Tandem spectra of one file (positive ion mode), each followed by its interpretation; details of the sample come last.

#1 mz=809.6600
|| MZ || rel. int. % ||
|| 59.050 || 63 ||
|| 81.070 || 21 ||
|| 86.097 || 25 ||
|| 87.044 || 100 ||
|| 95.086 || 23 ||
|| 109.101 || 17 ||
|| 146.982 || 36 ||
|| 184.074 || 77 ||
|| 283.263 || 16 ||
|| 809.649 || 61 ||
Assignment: Fragments with one fitting formula: 95.086 C7H11+, 87.044 C4H7O2+, 86.097 C5H12N+, 81.070 C6H9+, 59.050 C3H7O+. RT = 450 s

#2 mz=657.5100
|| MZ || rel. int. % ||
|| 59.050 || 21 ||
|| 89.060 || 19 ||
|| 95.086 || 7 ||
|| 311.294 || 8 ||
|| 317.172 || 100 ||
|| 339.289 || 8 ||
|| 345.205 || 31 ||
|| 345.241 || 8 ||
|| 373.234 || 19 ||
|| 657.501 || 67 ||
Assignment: Fragments with one fitting formula: 95.086 C7H11+, 89.060 C4H9O2+, 59.050 C3H7O+. Often a marker: 89.060 (polyethylene glycol unit); isomers are possible. RT = 451 s

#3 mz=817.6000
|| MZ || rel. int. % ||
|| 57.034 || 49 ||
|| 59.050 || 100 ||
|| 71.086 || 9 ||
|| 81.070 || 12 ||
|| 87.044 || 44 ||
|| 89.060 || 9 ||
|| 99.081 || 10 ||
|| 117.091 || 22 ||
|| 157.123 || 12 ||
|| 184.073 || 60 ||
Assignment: Fragments with one fitting formula: 157.123 C9H17O2+, 87.044 C4H7O2+, 81.070 C6H9+, 59.050 C3H7O+, 57.034 C3H5O+. RT = 450 s

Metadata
Sample origin: Homo sapiens
Instrument: Q Exactive
Clinical group: healthy
Method: C18 positive ESI, Q Exactive
Extract: ethanol-water (9:1)
Material: vagina
Project: Amerindians UrbanizationGradient
